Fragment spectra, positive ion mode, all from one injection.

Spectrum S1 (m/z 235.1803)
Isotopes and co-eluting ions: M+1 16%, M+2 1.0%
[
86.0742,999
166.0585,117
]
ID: Ion formula probably C14H23N2O+. Retention 1.6 min. CE 35.

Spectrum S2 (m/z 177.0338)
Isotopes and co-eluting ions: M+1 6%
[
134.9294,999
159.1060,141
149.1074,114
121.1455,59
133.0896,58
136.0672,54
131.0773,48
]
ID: Reads as inorganic or metal-containing ion. A better scan would help confirm this. Retention 1.8 min. CE 35.

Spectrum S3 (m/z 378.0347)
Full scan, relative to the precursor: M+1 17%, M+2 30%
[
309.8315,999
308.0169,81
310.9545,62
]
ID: Reads as inorganic or metal-containing ion. A better scan would help confirm this. Retention 2.1 min. CE 35.

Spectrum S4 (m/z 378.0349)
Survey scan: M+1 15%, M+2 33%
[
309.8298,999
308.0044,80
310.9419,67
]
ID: Reads as inorganic or metal-containing ion. A better scan would help confirm this. Retention 2.3 min. CE 35.

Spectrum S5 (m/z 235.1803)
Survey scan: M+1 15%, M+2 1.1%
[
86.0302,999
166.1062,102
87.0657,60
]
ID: Ion formula probably C14H23N2O+. Much of the strong signal is not assigned to this ion. Retention 2.5 min. CE 35.

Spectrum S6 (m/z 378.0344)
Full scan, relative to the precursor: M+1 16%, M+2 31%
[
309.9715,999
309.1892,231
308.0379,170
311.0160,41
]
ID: Reads as inorganic or metal-containing ion. A better scan would help confirm this. Retention 2.7 min. CE 35.

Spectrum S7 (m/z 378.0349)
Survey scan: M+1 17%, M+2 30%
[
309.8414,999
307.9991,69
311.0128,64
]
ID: Reads as inorganic or metal-containing ion. A better scan would help confirm this. Retention 2.8 min. CE 35.

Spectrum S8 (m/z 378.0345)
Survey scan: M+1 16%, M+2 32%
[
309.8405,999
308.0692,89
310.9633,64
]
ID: Reads as inorganic or metal-containing ion. A better scan would help confirm this. Retention 2.9 min. CE 35.

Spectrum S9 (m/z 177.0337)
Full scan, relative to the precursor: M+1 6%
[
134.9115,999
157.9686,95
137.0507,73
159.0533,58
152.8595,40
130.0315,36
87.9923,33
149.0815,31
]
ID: Reads as inorganic or metal-containing ion. A better scan would help confirm this. Retention 3.0 min. CE 35.

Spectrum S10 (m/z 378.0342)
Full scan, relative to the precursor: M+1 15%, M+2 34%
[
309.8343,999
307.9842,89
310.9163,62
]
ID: Reads as inorganic or metal-containing ion. A better scan would help confirm this. Retention 3.2 min. CE 35.

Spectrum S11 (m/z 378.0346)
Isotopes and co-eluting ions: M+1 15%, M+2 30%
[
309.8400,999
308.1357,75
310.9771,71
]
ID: Reads as inorganic or metal-containing ion. A better scan would help confirm this. Retention 3.4 min. CE 35.

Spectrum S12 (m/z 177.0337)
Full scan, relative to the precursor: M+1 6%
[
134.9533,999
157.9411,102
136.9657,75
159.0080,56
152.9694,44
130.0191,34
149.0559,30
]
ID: Reads as inorganic or metal-containing ion. A better scan would help confirm this. Retention 3.6 min. CE 35.

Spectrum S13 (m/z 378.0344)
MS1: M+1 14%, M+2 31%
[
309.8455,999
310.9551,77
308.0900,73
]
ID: Reads as inorganic or metal-containing ion. A better scan would help confirm this. Retention 3.9 min. CE 35.

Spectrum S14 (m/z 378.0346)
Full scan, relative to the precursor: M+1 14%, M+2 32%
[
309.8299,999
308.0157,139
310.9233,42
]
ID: Reads as inorganic or metal-containing ion. A better scan would help confirm this. Retention 4.0 min. CE 35.

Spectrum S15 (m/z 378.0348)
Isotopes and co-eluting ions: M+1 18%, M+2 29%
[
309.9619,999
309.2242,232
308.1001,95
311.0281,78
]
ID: Reads as inorganic or metal-containing ion. Retention 4.2 min. CE 35.

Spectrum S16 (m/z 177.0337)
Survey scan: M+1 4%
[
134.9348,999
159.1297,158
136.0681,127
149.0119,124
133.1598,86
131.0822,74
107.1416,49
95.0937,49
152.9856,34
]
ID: Reads as inorganic or metal-containing ion. A better scan would help confirm this. Retention 4.3 min. CE 35.

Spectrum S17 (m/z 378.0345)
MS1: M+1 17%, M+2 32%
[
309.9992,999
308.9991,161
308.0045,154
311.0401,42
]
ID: Reads as inorganic or metal-containing ion. A better scan would help confirm this. Retention 4.5 min. CE 35.

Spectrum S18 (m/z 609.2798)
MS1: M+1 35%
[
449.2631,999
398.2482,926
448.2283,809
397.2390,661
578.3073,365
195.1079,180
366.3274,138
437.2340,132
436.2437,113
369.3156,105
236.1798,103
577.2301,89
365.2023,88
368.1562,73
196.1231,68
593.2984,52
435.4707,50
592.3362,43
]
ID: Ion formula probably C33H41N2O9+. A better scan would help confirm this. Retention 4.5 min. CE 35.
Fragment ions: 448.2283 = C31H30NO2+; 437.2340 = C27H33O5+; 398.2482 = C28H32NO+; 397.2390 = C25H33O4+; 365.2023 = C26H25N2+

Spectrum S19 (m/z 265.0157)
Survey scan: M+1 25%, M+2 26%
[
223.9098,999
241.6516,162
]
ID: Reads as inorganic or metal-containing ion. A better scan would help confirm this. Retention 4.7 min. CE 35.

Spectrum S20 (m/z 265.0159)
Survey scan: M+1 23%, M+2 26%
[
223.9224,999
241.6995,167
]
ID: Reads as inorganic or metal-containing ion. A better scan would help confirm this. Retention 4.8 min. CE 35.

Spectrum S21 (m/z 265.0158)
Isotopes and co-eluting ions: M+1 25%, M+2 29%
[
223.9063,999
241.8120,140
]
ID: Reads as inorganic or metal-containing ion. A better scan would help confirm this. Retention 4.8 min. CE 35.

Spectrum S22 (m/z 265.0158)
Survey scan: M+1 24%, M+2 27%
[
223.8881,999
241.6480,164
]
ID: Reads as inorganic or metal-containing ion. A better scan would help confirm this. Retention 4.8 min. CE 35.

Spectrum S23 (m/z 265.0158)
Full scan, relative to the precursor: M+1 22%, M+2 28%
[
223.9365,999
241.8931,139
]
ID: Reads as inorganic or metal-containing ion. A better scan would help confirm this. Retention 4.9 min. CE 35.

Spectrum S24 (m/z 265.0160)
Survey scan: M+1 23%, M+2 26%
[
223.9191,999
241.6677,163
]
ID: Reads as inorganic or metal-containing ion. A better scan would help confirm this. Retention 5.0 min. CE 35.

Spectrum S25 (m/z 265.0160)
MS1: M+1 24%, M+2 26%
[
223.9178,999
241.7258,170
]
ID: Reads as inorganic or metal-containing ion. A better scan would help confirm this. Retention 5.0 min. CE 35.

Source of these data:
Listed for the study as a whole: Jatropha curcas, blank sample
Instrument: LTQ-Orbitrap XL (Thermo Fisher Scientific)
This injection: tissue: fruit; organism: Jatropha curcas; dev stage: stage 1 (female flower-buds)
Data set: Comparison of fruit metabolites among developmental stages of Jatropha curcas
